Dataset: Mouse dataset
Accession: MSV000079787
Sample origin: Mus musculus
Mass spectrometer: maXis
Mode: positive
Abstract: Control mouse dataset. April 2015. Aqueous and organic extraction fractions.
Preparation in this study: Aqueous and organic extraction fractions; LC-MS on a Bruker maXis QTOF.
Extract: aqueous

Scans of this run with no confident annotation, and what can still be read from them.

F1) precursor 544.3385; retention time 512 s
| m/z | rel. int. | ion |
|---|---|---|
| 104.107 | 23 | C5H14NO+ |
| 105.112 | 6 |  |
| 107.089 | 2 |  |
| 125.001 | 6 | C2H6O4P+ |
| 135.112 | 2 |  |
| 146.982 | 8 |  |
| 166.061 | 3 |  |
| 181.025 | 4 |  |
| 184.073 | 100 |  |
| 185.073 | 5 |  |
| 186.080 | 3 |  |
| 203.179 | 2 |  |
| 337.272 | 4 | C21H37O3+ |
| 455.212 | 2 |  |
| 483.247 | 30 |  |
| 484.250 | 11 |  |
| 485.255 | 5 |  |
| 507.247 | 2 |  |
| 526.318 | 4 |  |
| 527.336 | 1 |  |
| 542.322 | 9 |  |
| 544.339 | 13 | precursor |
Call: Probably LPC 20:4, C28H50NO7P, as [M+H]+. Confidence 0.71.

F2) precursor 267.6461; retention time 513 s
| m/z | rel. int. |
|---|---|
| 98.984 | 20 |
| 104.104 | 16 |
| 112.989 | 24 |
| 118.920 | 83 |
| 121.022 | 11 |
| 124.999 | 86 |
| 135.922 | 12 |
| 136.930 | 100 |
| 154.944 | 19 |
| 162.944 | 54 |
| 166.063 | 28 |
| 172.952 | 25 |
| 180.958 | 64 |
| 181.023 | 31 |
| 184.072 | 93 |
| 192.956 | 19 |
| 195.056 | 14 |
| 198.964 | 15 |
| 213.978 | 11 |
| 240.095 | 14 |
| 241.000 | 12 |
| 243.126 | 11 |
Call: Reads as inorganic or metal-containing ion. A better scan would help confirm this. Confidence 0.78.

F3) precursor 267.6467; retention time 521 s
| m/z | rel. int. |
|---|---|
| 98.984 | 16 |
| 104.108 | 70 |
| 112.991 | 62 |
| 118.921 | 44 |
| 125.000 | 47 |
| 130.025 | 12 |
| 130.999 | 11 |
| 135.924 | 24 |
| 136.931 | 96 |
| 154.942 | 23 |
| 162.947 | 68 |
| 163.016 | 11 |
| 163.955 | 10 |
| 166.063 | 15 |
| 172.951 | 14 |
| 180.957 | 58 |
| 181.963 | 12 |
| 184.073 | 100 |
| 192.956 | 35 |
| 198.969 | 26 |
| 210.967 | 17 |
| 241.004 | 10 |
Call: Reads as inorganic or metal-containing ion. A better scan would help confirm this. Confidence 0.77.

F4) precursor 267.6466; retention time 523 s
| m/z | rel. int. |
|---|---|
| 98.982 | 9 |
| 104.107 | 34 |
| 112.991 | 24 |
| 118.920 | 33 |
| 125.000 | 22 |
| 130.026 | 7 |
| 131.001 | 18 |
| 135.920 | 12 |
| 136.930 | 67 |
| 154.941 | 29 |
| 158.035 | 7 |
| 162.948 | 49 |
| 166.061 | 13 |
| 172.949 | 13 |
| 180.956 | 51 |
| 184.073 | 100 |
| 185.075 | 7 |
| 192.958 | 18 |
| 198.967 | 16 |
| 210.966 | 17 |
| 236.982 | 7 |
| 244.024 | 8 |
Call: Reads as inorganic or metal-containing ion. A better scan would help confirm this. Confidence 0.76.

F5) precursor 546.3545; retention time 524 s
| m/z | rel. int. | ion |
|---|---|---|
| 98.985 | 2 |  |
| 104.108 | 16 | C5H14NO+ |
| 105.112 | 3 |  |
| 125.000 | 7 | C2H6O4P+ |
| 146.982 | 10 |  |
| 149.131 | 2 |  |
| 166.062 | 3 |  |
| 181.025 | 1 |  |
| 184.073 | 100 |  |
| 185.077 | 6 |  |
| 258.109 | 3 |  |
| 339.290 | 6 | C21H39O3+ |
| 340.290 | 3 |  |
| 363.288 | 4 |  |
| 364.289 | 2 |  |
| 485.259 | 7 |  |
| 486.264 | 3 |  |
| 487.267 | 1 |  |
| 528.342 | 5 | C28H51NO6P+ loss of H2O |
| 529.348 | 2 |  |
| 544.336 | 4 |  |
| 546.354 | 17 | precursor |
Call: Probably LPC 20:3, C28H52NO7P, as [M+H]+. Confidence 0.72.

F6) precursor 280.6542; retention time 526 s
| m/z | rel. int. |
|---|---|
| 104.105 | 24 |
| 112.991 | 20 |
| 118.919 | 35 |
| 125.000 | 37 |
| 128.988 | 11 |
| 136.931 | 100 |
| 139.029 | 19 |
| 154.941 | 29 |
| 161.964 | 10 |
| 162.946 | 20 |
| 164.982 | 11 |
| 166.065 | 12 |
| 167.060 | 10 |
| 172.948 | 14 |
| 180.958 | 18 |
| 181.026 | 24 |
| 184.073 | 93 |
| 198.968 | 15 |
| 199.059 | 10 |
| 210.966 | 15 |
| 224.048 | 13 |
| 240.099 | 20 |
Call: Reads as inorganic or metal-containing ion. Confidence 0.80.

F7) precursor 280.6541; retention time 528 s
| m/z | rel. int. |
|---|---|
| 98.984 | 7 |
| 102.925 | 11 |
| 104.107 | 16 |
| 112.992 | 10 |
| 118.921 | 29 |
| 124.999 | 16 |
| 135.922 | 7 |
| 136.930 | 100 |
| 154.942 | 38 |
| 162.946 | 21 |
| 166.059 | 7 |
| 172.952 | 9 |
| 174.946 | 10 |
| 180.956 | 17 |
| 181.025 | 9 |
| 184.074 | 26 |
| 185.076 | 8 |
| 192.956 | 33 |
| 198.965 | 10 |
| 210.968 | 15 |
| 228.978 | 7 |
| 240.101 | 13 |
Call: Reads as inorganic or metal-containing ion. Confidence 0.80.

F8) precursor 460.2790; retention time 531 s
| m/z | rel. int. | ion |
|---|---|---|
| 136.931 | 7 |  |
| 140.924 | 5 |  |
| 145.996 | 5 |  |
| 154.942 | 10 |  |
| 176.992 | 53 | C3H7NaO5P+ |
| 192.959 | 8 |  |
| 195.004 | 8 |  |
| 198.961 | 5 |  |
| 210.968 | 6 |  |
| 228.979 | 6 |  |
| 267.287 | 9 |  |
| 290.283 | 7 |  |
| 315.972 | 6 |  |
| 339.226 | 5 |  |
| 339.268 | 6 | C17H40O4P+ |
| 399.231 | 20 |  |
| 417.237 | 100 | C19H39NaO6P+ loss of C2H5N |
| 418.242 | 17 |  |
| 419.248 | 6 |  |
| 434.207 | 6 |  |
| 435.222 | 7 |  |
| 460.283 | 10 | precursor |
Call: A weak lead: LPE O-16:1, C21H44NO6P, [M+Na]+. A better scan would help confirm this. Confidence 0.60.

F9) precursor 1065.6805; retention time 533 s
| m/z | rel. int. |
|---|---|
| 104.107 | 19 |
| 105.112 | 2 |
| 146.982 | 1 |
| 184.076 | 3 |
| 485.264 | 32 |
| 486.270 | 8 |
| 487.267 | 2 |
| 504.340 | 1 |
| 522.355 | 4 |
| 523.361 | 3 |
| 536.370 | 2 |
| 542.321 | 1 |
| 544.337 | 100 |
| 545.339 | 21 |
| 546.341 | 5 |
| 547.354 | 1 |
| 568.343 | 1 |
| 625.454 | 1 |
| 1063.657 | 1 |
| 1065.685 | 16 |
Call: The ion is C52H104N2NaO14P2+. Some main peaks are unassigned, so the spectrum may be mixed.

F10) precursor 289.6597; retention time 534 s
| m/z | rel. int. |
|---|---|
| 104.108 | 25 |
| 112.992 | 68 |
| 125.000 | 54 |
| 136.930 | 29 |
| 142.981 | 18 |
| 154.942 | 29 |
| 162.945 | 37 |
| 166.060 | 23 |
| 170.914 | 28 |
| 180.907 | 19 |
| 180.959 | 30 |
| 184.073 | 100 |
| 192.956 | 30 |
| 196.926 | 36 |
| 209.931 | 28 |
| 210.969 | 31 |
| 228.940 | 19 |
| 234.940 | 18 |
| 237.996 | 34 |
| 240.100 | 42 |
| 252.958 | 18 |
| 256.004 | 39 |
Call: No annotation.

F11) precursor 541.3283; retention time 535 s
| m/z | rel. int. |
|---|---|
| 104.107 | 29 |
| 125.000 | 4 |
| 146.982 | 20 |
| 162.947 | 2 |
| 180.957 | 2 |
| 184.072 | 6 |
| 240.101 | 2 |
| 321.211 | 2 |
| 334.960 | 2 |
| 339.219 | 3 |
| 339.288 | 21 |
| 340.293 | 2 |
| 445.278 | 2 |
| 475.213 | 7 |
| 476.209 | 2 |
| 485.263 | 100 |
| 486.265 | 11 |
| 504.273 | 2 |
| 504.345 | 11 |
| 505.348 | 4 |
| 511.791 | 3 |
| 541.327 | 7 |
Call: Losses from the precursor: C4H8 to 485.263. Fragments with one fitting formula: 104.107 C5H14NO+.

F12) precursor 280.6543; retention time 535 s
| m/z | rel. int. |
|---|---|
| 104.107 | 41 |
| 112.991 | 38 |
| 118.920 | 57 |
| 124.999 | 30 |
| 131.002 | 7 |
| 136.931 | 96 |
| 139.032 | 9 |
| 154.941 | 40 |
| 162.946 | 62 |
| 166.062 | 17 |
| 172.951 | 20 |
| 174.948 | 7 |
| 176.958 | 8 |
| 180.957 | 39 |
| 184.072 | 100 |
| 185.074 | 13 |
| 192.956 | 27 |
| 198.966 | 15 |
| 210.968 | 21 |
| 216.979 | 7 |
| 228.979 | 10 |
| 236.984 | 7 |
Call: Reads as inorganic or metal-containing ion. Confidence 0.80.

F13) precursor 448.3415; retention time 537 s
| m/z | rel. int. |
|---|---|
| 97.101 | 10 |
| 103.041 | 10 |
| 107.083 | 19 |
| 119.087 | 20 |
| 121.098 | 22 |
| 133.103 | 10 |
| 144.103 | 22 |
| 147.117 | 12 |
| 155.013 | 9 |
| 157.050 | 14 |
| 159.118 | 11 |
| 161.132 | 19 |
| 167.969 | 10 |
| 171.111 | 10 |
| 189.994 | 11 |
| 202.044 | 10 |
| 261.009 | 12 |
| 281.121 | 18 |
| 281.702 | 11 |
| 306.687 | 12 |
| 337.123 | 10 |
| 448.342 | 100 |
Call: Tentative composition C27H46NO4+.

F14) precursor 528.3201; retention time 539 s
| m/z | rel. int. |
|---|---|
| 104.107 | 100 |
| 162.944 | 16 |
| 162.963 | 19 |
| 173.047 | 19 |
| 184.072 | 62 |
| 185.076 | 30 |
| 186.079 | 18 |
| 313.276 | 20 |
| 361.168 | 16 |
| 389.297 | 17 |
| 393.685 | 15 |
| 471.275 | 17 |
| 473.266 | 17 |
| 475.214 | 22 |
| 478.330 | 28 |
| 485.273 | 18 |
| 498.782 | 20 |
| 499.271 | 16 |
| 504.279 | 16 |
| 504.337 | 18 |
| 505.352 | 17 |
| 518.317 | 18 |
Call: Fragments with one fitting formula: 104.107 C5H14NO+.

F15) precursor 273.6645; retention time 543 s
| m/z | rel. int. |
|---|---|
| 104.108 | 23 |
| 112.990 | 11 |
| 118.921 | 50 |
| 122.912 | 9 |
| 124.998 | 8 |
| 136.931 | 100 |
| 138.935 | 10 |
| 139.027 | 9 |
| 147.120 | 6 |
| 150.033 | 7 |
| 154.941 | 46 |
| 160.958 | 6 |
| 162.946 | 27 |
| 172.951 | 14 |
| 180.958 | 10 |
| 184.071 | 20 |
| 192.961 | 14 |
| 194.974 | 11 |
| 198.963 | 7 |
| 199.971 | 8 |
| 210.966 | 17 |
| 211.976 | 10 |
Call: Reads as inorganic or metal-containing ion. A better scan would help confirm this. Confidence 0.78.

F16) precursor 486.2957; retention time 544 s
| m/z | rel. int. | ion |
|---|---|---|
| 98.985 | 10 |  |
| 120.971 | 9 |  |
| 136.930 | 8 |  |
| 145.996 | 12 |  |
| 155.010 | 10 |  |
| 176.992 | 53 | C3H7NaO5P+ |
| 293.302 | 8 |  |
| 313.273 | 47 | C19H37O3+ |
| 314.276 | 20 |  |
| 363.287 | 16 | C21H40NaO3+ |
| 364.281 | 14 | C20H39NNaO3+ |
| 390.273 | 8 |  |
| 425.239 | 11 | C21H39NaO5P+ loss of C2H7NO |
| 427.248 | 9 |  |
| 443.254 | 100 | C21H41NaO6P+ loss of C2H5N |
| 444.253 | 26 | C20H40NNaO6P+ loss of C3H6 |
| 445.261 | 26 |  |
| 459.217 | 13 |  |
| 460.221 | 11 |  |
| 461.230 | 9 |  |
| 477.230 | 9 |  |
| 486.298 | 24 | precursor |
Call: A weak lead: LPE O-18:2, C23H46NO6P, [M+Na]+. Confidence 0.56.

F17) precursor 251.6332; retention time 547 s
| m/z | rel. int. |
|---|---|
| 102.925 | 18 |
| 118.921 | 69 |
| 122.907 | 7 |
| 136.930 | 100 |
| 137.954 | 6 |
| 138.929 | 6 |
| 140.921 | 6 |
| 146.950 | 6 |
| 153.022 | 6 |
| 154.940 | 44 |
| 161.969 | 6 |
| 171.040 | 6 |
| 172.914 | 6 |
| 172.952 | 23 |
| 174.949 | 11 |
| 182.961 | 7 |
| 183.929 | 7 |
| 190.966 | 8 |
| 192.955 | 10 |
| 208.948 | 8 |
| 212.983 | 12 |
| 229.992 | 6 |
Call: Reads as inorganic or metal-containing ion. Confidence 0.80.

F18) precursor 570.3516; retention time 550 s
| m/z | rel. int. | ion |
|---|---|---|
| 104.106 | 36 | C5H14NO+ |
| 123.116 | 7 | C9H15+ |
| 129.105 | 7 |  |
| 146.982 | 13 | C2H5NaO4P+ |
| 173.017 | 8 |  |
| 184.073 | 77 |  |
| 234.978 | 6 |  |
| 290.094 | 6 |  |
| 341.306 | 20 | C21H41O3+ |
| 365.305 | 14 |  |
| 366.305 | 7 |  |
| 467.204 | 8 |  |
| 467.240 | 7 |  |
| 468.242 | 8 |  |
| 483.244 | 10 |  |
| 486.763 | 7 |  |
| 491.034 | 8 |  |
| 509.249 | 10 |  |
| 511.279 | 100 | C25H45NaO7P+ loss of C3H9N |
| 512.279 | 29 | C24H44NNaO7P+ loss of C4H10 |
| 513.283 | 8 |  |
| 570.350 | 32 | precursor |
Call: A weak lead: LPC 20:2, C28H54NO7P, [M+Na]+. Confidence 0.66.

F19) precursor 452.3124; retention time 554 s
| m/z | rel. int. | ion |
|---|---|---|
| 105.067 | 10 |  |
| 136.929 | 9 |  |
| 137.134 | 9 |  |
| 155.008 | 16 |  |
| 167.985 | 9 |  |
| 184.070 | 16 |  |
| 189.030 | 9 | C7H10O4P+ |
| 272.249 | 10 |  |
| 280.299 | 100 | C19H38N+ |
| 281.300 | 26 |  |
| 293.175 | 9 |  |
| 298.310 | 20 | C19H40NO+ |
| 299.313 | 14 |  |
| 313.276 | 12 | C19H37O3+ |
| 323.220 | 9 |  |
| 348.118 | 18 |  |
| 360.990 | 10 |  |
| 372.020 | 9 |  |
| 378.292 | 20 |  |
| 393.117 | 9 |  |
| 434.299 | 18 | C22H45NO5P+ loss of H2O |
| 450.359 | 24 |  |
Call: Tentative composition C22H47NO6P+. Confidence 0.54.

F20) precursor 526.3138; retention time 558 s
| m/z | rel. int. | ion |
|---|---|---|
| 95.086 | 1 |  |
| 98.984 | 8 | H4O4P+ |
| 104.107 | 1 |  |
| 106.050 | 2 |  |
| 109.101 | 2 |  |
| 125.000 | 4 | C2H6O4P+ |
| 155.010 | 17 | C3H8O5P+ |
| 173.021 | 11 | C3H10O6P+ |
| 184.073 | 98 |  |
| 185.076 | 7 |  |
| 186.078 | 1 |  |
| 260.051 | 1 |  |
| 267.269 | 4 |  |
| 285.279 | 1 |  |
| 308.293 | 1 |  |
| 341.305 | 100 | C21H41O3+ |
| 342.308 | 23 |  |
| 343.310 | 3 |  |
| 354.299 | 12 | C21H40NO3+ |
| 355.302 | 3 |  |
| 421.270 | 4 | C21H42O6P+ |
| 524.366 | 1 |  |
Call: A weak lead: LPS 18:0, C24H48NO9P, [M+H]+. Confidence 0.58.

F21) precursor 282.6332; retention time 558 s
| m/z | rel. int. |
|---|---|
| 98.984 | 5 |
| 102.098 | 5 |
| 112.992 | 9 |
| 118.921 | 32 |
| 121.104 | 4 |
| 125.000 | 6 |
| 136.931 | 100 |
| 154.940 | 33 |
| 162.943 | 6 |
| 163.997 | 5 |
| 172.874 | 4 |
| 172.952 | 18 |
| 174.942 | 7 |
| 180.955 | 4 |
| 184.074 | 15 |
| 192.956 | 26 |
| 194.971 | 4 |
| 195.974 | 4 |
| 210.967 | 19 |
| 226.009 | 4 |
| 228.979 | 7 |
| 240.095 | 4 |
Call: Reads as inorganic or metal-containing ion. Confidence 0.80.

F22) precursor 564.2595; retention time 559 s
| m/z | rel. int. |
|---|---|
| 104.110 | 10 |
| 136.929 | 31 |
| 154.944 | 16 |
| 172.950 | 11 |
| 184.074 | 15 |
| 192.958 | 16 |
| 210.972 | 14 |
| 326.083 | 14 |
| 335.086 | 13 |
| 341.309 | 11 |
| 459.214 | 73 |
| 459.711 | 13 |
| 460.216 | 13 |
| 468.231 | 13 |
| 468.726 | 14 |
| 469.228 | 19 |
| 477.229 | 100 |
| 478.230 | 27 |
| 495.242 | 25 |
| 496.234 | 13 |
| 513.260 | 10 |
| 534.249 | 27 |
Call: Losses from the precursor: CH2O to 534.249.
